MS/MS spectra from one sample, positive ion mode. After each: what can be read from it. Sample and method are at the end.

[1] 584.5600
59.050 (7, C3H7O+), 88.982 (4), 114.840 (4), 117.091 (4, C6H13O2+), 256.262 (28, C16H34NO+), 267.934 (4), 283.262 (9, C18H35O2+), 284.296 (6, C18H38NO+), 300.288 (36, C18H38NO2+), 311.293 (32, C20H39O2+), 328.320 (18, C20H42NO2+), 350.692 (4), 546.780 (4), 584.559 (100, C36H74NO4+ precursor)
ID: Tentative composition C36H74NO4+. Retention 4707 s.

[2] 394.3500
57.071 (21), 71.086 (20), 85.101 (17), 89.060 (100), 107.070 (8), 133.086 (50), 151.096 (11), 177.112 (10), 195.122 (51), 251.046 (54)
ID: By mass alone: 107.070 C4H11O3+, 89.060 C4H9O2+, 85.101 C6H13+, 71.086 C5H11+. No confident formula. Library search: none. Retention 4707 s.

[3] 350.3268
57.071 (21, C4H9+), 71.086 (21, C5H11+), 85.102 (13, C6H13+), 89.060 (100), 107.071 (8, C4H11O3+), 133.086 (12), 151.096 (70, C6H15O4+)
ID: Tentatively 2-[2-(2-tridecoxyethoxy)ethoxy]ethanol, CCCCCCCCCCCCCOCCOCCOCCO or a related isomer (C19H40O4, [M+NH4]+). Class: Organooxygen compounds. Retention 4707 s.
Candidates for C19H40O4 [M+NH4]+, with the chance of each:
  2-[2-(2-tridecoxyethoxy)ethoxy]ethanol, CCCCCCCCCCCCCOCCOCCOCCO: 0.58
  2-[2-[2-(11-methyldodecoxy)ethoxy]ethoxy]ethanol, CC(C)CCCCCCCCCCOCCOCCOCCO: 0.07
  not listed: 0.35

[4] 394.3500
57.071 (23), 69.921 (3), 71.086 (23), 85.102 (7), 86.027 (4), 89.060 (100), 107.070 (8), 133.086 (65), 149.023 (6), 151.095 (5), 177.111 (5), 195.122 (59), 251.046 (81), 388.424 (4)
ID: By mass alone: 107.070 C4H11O3+, 89.060 C4H9O2+, 85.102 C6H13+, 71.086 C5H11+. No confident formula. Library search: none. Retention 4709 s.

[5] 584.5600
59.050 (7, C3H7O+), 256.263 (38, C16H34NO+), 283.261 (12, C18H35O2+), 284.294 (6, C18H38NO+), 300.289 (50, C18H38NO2+), 311.294 (45, C20H39O2+), 327.016 (6), 328.320 (11, C20H42NO2+), 364.434 (6), 375.876 (6), 584.559 (100, C36H74NO4+ precursor)
ID: Tentative composition C36H74NO4+. Retention 4709 s.

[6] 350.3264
57.071 (20, C4H9+), 71.086 (19, C5H11+), 85.102 (12, C6H13+), 89.060 (100), 107.070 (4), 133.086 (14), 151.096 (69, C6H15O4+)
ID: Tentatively 2-[2-(2-tridecoxyethoxy)ethoxy]ethanol, CCCCCCCCCCCCCOCCOCCOCCO or a related isomer (C19H40O4, [M+NH4]+). Class: Organooxygen compounds. Retention 4709 s.
Candidates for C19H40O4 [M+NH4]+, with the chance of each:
  2-[2-(2-tridecoxyethoxy)ethoxy]ethanol, CCCCCCCCCCCCCOCCOCCOCCO: 0.58
  2-[2-[2-(11-methyldodecoxy)ethoxy]ethoxy]ethanol, CC(C)CCCCCCCCCCOCCOCCOCCO: 0.07
  not listed: 0.35

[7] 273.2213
53.050 (2), 123.080 (4, C8H11O+), 125.164 (4), 157.807 (3), 163.111 (27, C11H15O+), 217.158 (14, C15H21O+ loss of C4H8), 273.220 (100, C19H29O+ precursor)
ID: Tentative composition C19H29O+. Retention 4709 s.
Candidates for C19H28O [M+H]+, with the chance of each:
  2,4-ditert-butylspiro[5.5]undeca-1,4,9-trien-3-one, CC(C)(C)C1=CC2(C=C(C(C)(C)C)C1=O)CC=CCC2: 0.07
  COC1=CCC2=C(CCC3C2CCC2(C)CCCC32)C1 (in silico): 0.05
  not listed: 0.88

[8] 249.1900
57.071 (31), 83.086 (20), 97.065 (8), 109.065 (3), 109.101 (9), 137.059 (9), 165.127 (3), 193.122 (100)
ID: By mass alone: 57.071 C4H9+. No confident formula. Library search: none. Retention 4710 s.

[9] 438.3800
57.034 (14, C3H5O+), 57.071 (27, C4H9+), 59.050 (15, C3H7O+), 59.910 (5), 62.973 (6), 71.086 (13, C5H11+), 85.102 (30, C6H13+), 89.060 (100), 133.086 (55), 148.024 (6), 239.148 (34, C10H23O6+), 255.208 (8), 292.928 (7), 360.335 (7)
ID: Tentatively 2-[2-[2-[2-(2-tridecoxyethoxy)ethoxy]ethoxy]ethoxy]ethanol, CCCCCCCCCCCCCOCCOCCOCCOCCOCCO or a related isomer (C23H48O6, [M+NH4]+). Class: Organooxygen compounds. Retention 4710 s.
Candidates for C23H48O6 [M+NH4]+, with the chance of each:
  2-[2-[2-[2-(2-tridecoxyethoxy)ethoxy]ethoxy]ethoxy]ethanol, CCCCCCCCCCCCCOCCOCCOCCOCCOCCO: 0.44
  not listed: 0.56

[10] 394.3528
57.071 (17, C4H9+), 71.086 (25, C5H11+), 85.102 (19, C6H13+), 89.060 (100), 107.071 (7, C4H11O3+), 133.085 (56), 149.023 (8), 151.097 (6, C6H15O4+), 168.115 (4), 177.111 (6), 193.982 (4), 195.122 (50, C8H19O5+), 238.098 (6), 240.187 (4), 251.046 (75), 350.242 (4), 388.396 (4)
ID: C21H48NO5+; most likely C21H44O5 as [M+NH4]+. No structure assigned. Class: Organooxygen compounds. A better scan would help confirm this. Retention 4710 s.
Candidates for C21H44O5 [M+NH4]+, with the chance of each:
  2-[2-[2-(2-tridecoxyethoxy)ethoxy]ethoxy]ethanol, CCCCCCCCCCCCCOCCOCCOCCOCCO: 0.12
  2-[2-[2-(2-tridecan-7-yloxyethoxy)ethoxy]ethoxy]ethanol, CCCCCCC(CCCCCC)OCCOCCOCCOCCO: 0.06
  CCCCCCCCCCCC(C)OCCOCCOCCOCCO (in silico): 0.04
  not listed: 0.78

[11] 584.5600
59.050 (11), 74.915 (6), 256.263 (25, C16H34NO+), 260.048 (7), 283.263 (9, C18H35O2+), 284.294 (8, C18H38NO+), 300.288 (47, C18H38NO2+), 311.294 (40, C20H39O2+), 312.102 (6), 328.320 (22, C20H42NO2+), 584.558 (100, C36H74NO4+ precursor)
ID: Tentative composition C36H74NO4+. Retention 4710 s.

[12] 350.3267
57.071 (18, C4H9+), 71.086 (16, C5H11+), 73.029 (3), 85.102 (11, C6H13+), 89.060 (100), 107.071 (5, C4H11O3+), 133.086 (17), 151.096 (59, C6H15O4+), 229.285 (3)
ID: Tentatively 2-[2-(2-tridecoxyethoxy)ethoxy]ethanol, CCCCCCCCCCCCCOCCOCCOCCO or a related isomer (C19H40O4, [M+NH4]+). Class: Organooxygen compounds. Retention 4710 s.
Candidates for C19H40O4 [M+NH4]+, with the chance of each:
  2-[2-(2-tridecoxyethoxy)ethoxy]ethanol, CCCCCCCCCCCCCOCCOCCOCCO: 0.57
  2-[2-[2-(11-methyldodecoxy)ethoxy]ethoxy]ethanol, CC(C)CCCCCCCCCCOCCOCCOCCO: 0.07
  not listed: 0.36

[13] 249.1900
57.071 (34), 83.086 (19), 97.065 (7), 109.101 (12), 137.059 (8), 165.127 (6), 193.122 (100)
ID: No confident formula. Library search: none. Retention 4711 s.

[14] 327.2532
57.071 (100, C4H9+), 67.055 (4, C5H7+), 109.101 (15, C8H13+), 127.112 (56, C8H15O+), 327.252 (15, C19H35O4+ precursor)
ID: Tentative composition C19H35O4+. Retention 4715 s.

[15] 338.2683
57.071 (15, C4H9+), 107.049 (41, C7H7O+), 149.059 (100, C9H9O2+), 167.070 (63, C9H11O3+), 191.106 (9), 209.117 (15, C12H17O3+), 265.180 (4)
ID: C20H36NO3+; most likely C20H32O3 as [M+NH4]+. No structure assigned. Retention 4716 s.
Candidates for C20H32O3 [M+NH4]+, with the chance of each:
  propyl 3-(3,5-ditert-butyl-4-hydroxyphenyl)propanoate, CCCOC(=O)CCc1cc(C(C)(C)C)c(O)c(C(C)(C)C)c1: 0.10
  not listed: 0.90

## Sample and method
Source: Streptomyces coelicolor
MS platform: Diones UltiMate 3000
Preparation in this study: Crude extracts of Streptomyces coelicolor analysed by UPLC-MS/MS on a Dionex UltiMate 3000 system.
Data set: Streptomyces data August 2019
Accession: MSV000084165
